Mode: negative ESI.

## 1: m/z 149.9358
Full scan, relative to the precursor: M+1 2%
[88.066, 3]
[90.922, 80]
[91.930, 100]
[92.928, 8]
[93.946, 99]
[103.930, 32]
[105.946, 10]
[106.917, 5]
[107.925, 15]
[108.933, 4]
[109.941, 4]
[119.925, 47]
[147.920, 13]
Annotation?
Likely inorganic or metal-containing ion. Estimated probability 0.80. Observed at 15.1 min. Energy setting: 21.5.

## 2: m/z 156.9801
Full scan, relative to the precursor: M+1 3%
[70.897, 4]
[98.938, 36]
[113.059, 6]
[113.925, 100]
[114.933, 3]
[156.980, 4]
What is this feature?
Likely inorganic or metal-containing ion. Estimated probability 0.80. Observed at 15.1 min. Energy setting: 21.5.

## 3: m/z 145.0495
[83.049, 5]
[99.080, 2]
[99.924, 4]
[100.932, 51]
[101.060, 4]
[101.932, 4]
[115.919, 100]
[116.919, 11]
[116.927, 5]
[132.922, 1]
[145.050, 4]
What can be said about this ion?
Likely inorganic or metal-containing ion. Estimated probability 0.80. The spectrum may be mixed. Observed at 15.1 min. Energy setting: 21.5.

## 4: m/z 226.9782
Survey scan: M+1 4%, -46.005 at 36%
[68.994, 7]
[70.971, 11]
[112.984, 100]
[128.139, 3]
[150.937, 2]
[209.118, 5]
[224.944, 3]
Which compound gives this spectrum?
Likely inorganic or metal-containing ion. This scan alone may not settle the call. Estimated probability 0.78. Observed at 15.1 min. Energy setting: 21.5.

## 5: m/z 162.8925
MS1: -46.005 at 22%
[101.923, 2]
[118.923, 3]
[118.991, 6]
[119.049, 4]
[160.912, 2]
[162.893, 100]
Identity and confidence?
Likely inorganic or metal-containing ion. This scan alone may not settle the call. Estimated probability 0.78. Observed at 15.1 min. Energy setting: 21.5.

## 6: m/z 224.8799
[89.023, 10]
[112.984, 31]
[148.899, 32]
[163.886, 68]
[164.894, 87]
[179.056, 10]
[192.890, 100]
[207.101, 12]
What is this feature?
Likely inorganic or metal-containing ion. Estimated probability 0.80. Observed at 15.1 min. Energy setting: 21.5.

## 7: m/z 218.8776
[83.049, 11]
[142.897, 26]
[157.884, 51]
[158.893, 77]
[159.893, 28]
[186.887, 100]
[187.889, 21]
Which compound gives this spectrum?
Likely inorganic or metal-containing ion. Estimated probability 0.80. Observed at 15.2 min. Energy setting: 21.5.

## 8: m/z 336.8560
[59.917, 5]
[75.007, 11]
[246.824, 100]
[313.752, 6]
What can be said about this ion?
Likely inorganic or metal-containing ion. Estimated probability 0.65. Observed at 15.2 min. Energy setting: 21.5.

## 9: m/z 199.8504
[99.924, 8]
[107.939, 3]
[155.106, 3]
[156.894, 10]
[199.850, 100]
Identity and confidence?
Likely inorganic or metal-containing ion. Estimated probability 0.65. Observed at 15.2 min. Energy setting: 21.5.

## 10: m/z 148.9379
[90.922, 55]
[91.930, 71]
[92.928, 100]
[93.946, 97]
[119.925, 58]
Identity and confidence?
Likely inorganic or metal-containing ion. Estimated probability 0.80. The spectrum may be mixed. Observed at 15.2 min. Energy setting: 21.5.

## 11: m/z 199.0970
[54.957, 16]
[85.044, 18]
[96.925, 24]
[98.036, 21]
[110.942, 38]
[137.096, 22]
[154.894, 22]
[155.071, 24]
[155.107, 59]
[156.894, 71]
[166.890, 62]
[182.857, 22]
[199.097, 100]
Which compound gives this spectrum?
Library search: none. No formula scored well. Mass differences fit CO2 to 155.107. The spectrum may be mixed. Observed at 15.2 min. Energy setting: 21.5.

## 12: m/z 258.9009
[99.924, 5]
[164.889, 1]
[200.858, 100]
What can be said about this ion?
Likely inorganic or metal-containing ion. This scan alone may not settle the call. Estimated probability 0.78. Observed at 15.2 min. Energy setting: 21.5.

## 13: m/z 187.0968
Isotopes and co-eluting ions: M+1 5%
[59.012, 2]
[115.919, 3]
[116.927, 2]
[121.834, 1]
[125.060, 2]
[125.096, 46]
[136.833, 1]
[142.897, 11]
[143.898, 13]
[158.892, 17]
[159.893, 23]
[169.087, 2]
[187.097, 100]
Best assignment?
Likely inorganic or metal-containing ion. This scan alone may not settle the call. Estimated probability 0.78. Observed at 15.2 min. Energy setting: 21.5.

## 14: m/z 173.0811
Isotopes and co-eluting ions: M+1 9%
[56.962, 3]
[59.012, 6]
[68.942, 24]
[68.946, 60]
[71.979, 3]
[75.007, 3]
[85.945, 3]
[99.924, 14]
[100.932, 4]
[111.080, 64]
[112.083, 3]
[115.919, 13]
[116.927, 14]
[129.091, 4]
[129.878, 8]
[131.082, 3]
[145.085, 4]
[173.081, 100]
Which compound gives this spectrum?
Likely inorganic or metal-containing ion. This scan alone may not settle the call. Estimated probability 0.78. Observed at 15.2 min. Energy setting: 21.5.

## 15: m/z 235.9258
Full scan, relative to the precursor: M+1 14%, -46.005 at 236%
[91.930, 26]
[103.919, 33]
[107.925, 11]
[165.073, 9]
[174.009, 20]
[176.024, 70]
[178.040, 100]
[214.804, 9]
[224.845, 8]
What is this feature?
Likely inorganic or metal-containing ion. This scan alone may not settle the call. Estimated probability 0.78. Observed at 15.2 min. Energy setting: 21.5.

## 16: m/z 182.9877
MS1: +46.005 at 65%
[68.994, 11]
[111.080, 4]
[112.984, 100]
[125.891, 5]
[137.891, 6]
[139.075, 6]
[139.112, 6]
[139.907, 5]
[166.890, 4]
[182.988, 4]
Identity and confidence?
Likely inorganic or metal-containing ion. This scan alone may not settle the call. Estimated probability 0.78. Observed at 15.2 min. Energy setting: 21.5.

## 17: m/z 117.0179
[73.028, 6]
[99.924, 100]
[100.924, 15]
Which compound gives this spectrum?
Likely inorganic or metal-containing ion. Estimated probability 0.80. The spectrum may be mixed. Observed at 15.2 min. Energy setting: 21.5.

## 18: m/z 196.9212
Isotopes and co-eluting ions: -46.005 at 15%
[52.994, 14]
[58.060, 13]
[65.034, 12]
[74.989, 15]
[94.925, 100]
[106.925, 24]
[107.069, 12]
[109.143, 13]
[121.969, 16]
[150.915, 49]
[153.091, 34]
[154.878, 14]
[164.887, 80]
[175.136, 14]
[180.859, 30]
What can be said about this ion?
Likely inorganic or metal-containing ion. Estimated probability 0.80. Observed at 15.2 min. Energy setting: 21.5.

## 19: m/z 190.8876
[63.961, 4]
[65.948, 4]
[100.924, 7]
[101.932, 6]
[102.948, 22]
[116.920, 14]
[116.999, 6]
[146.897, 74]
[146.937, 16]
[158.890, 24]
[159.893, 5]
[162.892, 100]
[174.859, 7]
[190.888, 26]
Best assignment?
Likely inorganic or metal-containing ion. Estimated probability 0.80. Observed at 15.2 min. Energy setting: 21.5.

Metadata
Organism or sample type: Solanum lycopersicum
MS platform: Thermo Q Exactive Plus Orbitrap
Study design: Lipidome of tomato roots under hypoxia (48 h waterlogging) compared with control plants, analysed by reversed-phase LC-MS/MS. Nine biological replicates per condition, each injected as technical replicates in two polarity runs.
This injection: material: roots; treatment: control (no waterlogging); method: C30 reversed phase, negative mode; strain: Moneymaker; extract: isopropanol/chloroform/methanol lipid extraction
Title: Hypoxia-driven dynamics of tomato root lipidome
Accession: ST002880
